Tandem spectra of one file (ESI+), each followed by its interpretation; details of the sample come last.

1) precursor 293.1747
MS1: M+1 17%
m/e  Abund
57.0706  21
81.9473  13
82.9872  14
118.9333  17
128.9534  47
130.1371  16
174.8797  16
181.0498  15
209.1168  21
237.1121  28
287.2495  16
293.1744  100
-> Best ion formula, uncertain: C17H25O4+. tR 0.7 min. CE 30.

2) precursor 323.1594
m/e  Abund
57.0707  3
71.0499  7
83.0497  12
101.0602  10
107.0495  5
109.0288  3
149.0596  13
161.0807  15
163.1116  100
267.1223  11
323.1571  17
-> No confident formula. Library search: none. The spectrum may be mixed. tR 0.8 min. CE 30.

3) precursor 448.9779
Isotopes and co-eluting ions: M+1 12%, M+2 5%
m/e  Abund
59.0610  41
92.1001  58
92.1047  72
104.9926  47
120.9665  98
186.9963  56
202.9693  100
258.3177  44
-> Likely inorganic or metal-containing ion. tR 0.8 min. CE 30.

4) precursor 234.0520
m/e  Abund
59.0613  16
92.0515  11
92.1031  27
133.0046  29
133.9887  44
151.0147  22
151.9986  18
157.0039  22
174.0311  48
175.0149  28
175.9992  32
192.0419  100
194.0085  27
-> Mass differences fit C2H2O to 192.0419, C2H4O2 to 174.0311. No confident formula. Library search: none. tR 0.8 min. CE 30.

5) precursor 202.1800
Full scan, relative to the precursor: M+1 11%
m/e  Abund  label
62.0610  9  C2H8NO+
85.0655  2  C5H9O+
92.1016  2
102.0917  29  C5H12NO+
119.0192  4
137.0293  3
142.0348  5
146.1166  2
160.0455  5
161.0652  2
168.8473  1
178.0553  2
202.1799  100  C11H24NO2+ (precursor)
-> [M+H]+ of C11H23NO2, probably 4-Hydroxy-1-(2-hydroxyethyl)-2,2,6,6-tetramethylpiperidine, CC1(C)CC(O)CC(C)(C)N1CCO. This scan alone may not settle the call. tR 0.8 min. CE 30.
Possible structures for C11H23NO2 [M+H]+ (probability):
  4-Hydroxy-1-(2-hydroxyethyl)-2,2,6,6-tetramethylpiperidine, CC1(C)CC(O)CC(C)(C)N1CCO, p=0.76
  not listed, p=0.24

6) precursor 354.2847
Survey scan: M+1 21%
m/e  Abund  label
59.0500  31  C3H7O+
63.0939  13
92.1002  14
92.1049  21
103.0759  100  C5H11O2+
103.1143  11
246.9985  14
-> C17H40NO6+; most likely C17H36O6 as [M+NH4]+. No structure assigned. Class: Organooxygen compounds. This scan alone may not settle the call. tR 0.8 min. CE 30.
Possible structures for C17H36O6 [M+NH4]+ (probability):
  CCCCOCCOCCOCOCCOCCOCCCC, p=0.38
  not listed, p=0.62

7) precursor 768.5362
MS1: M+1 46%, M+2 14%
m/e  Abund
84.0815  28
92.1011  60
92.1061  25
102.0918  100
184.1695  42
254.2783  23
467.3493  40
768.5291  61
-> No confident formula. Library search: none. tR 0.8 min. CE 30.

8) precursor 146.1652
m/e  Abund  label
58.0659  12  C3H8N+ (loss of C4H12N2)
72.0815  100  C4H10N+ (loss of C3H10N2)
75.0924  7  C3H11N2+ (loss of C4H9N)
84.0813  6
86.0970  21  C5H12N+ (loss of C2H8N2)
87.0447  4
100.1124  15  C6H14N+ (loss of CH6N2)
104.1073  19
104.9926  5
110.0600  3
110.0967  4
112.1123  31
128.0703  5
128.1069  17
129.1385  18  C7H17N2+ (loss of NH3)
146.1652  20  C7H20N3+ (precursor)
-> Tentatively spermidine, NCCCCNCCCN (C7H19N3, [M+H]+). Class: Organonitrogen compounds. The spectrum may be mixed. tR 0.8 min. CE 30.
Possible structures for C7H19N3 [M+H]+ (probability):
  spermidine, NCCCCNCCCN, p=0.59
  not listed, p=0.41

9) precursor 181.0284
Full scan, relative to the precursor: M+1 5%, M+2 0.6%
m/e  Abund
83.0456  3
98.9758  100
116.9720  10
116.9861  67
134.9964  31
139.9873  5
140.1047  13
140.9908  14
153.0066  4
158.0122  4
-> Probably not a sample metabolite as such: calcium adduct ion, CaC6H9N2O2+. tR 0.8 min. CE 30.

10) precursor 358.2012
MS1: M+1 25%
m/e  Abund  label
64.0185  12
92.1027  26
135.0801  30  C9H11O+
141.9946  17
143.9615  14
161.0972  16  C11H13O+
191.1064  100  C12H15O2+
255.7122  14
280.8713  15
297.1988  16
-> [M+NH4]+ of C21H24O4; probably Bisphenol A diglycidyl ether, CC(C)(c1ccc(OCC2CO2)cc1)c1ccc(OCC2CO2)cc1 or a near isomer. This scan alone may not settle the call. tR 0.8 min. CE 30.
Possible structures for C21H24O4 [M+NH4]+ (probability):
  Bisphenol A diglycidyl ether, CC(C)(c1ccc(OCC2CO2)cc1)c1ccc(OCC2CO2)cc1, p=0.43
  CC(C)(c1ccc(OC=CCO)cc1)c1ccc(OCC2CO2)cc1 (in silico), p=0.03
  not listed, p=0.54

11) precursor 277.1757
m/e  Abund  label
65.0371  8
74.0126  7
100.0762  32  C5H10NO+
112.0762  15  C6H10NO+
130.0862  35  C6H12NO2+
174.1120  81
277.1756  100  C12H25N2O5+ (precursor)
-> Best ion formula, uncertain: C12H25N2O5+. The spectrum may be mixed. tR 0.8 min. CE 30.

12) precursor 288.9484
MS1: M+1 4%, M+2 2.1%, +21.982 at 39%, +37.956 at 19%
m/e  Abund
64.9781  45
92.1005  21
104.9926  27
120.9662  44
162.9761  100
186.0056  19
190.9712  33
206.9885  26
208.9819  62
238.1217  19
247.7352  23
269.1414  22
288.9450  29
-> Ion formula C3H8NaO10P2+; adduct and structure open. This scan alone may not settle the call. tR 0.8 min. CE 30.

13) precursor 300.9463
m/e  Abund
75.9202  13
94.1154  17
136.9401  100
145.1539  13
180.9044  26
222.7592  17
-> Likely inorganic or metal-containing ion. The spectrum may be mixed. tR 0.8 min. CE 30.

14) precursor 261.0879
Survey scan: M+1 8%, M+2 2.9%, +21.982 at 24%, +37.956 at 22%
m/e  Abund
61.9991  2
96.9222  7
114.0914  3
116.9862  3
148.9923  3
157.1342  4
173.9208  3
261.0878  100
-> Ion formula C8H18N2NaO4S+; adduct and structure open. This ion alone may not settle the call. tR 0.8 min. CE 30.

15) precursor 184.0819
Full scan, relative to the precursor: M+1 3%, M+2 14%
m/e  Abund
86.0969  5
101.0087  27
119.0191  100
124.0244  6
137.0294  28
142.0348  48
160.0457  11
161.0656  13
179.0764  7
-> Probably not a sample metabolite as such: magnesium adduct ion, MgC7H14NO3+. tR 0.8 min. CE 30.

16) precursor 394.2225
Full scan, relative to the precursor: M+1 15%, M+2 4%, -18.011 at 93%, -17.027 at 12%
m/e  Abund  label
52.9474  9
105.9516  9
135.0799  44
182.0288  9
209.1170  100  C12H17O3+ from *C(C)(C)c1ccc(OCC(O)CO)cc1
229.8965  12
317.1956  9
-> [M+NH4]+ of C21H28O6, probably Bisphenol A bis(2,3-dihydroxypropyl) ether, CC(C)(c1ccc(OCC(O)CO)cc1)c1ccc(OCC(O)CO)cc1. Class: Benzene and substituted derivatives. tR 0.8 min. CE 30.
Possible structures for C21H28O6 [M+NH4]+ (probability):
  Bisphenol A bis(2,3-dihydroxypropyl) ether, CC(C)(c1ccc(OCC(O)CO)cc1)c1ccc(OCC(O)CO)cc1, p=0.84
  not listed, p=0.16

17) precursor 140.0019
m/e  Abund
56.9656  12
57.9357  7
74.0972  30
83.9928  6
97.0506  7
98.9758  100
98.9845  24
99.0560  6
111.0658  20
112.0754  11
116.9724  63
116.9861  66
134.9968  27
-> Likely inorganic or metal-containing ion. This scan alone may not settle the call. The spectrum may be mixed. tR 0.8 min. CE 30.

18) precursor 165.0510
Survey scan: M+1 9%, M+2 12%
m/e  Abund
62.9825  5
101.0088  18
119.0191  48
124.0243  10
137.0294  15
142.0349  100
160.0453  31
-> Probably not a sample metabolite as such: magnesium adduct ion, MgC6H9N2O2+. tR 0.9 min. CE 30.

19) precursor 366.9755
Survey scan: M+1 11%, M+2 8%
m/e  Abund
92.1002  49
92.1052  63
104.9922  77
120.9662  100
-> Probably not a sample metabolite as such: salt cluster ion, C6H12O10PNa4+. This scan alone may not settle the call. tR 0.9 min. CE 30.

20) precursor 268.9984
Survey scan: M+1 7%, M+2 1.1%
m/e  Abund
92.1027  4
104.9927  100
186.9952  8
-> Probably not a sample metabolite as such: salt cluster ion, C6H9O6Na4+. tR 0.9 min. CE 30.

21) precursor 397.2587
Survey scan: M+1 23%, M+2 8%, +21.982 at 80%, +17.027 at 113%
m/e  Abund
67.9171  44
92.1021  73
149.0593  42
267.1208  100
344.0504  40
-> Best ion formula, uncertain: C22H37O6+. This scan alone may not settle the call. Some main peaks are unassigned, so the spectrum may be mixed. tR 0.9 min. CE 30.

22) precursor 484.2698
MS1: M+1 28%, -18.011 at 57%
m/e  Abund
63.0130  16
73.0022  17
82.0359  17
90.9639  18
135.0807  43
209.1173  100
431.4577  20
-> Candidate ion formulas, none certain: C28H38NO6+ (score 0.29, explains 44%). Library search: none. tR 0.9 min. CE 30.

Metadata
Organism or sample type: Homo sapiens
Instrument: Thermo Q Exactive Orbitrap
Material: cultured CD34+-derived reticulocytes
Method: lipidomics, positive mode
Extract: MeOH:MeCN:H2O (5:3:2)
Project: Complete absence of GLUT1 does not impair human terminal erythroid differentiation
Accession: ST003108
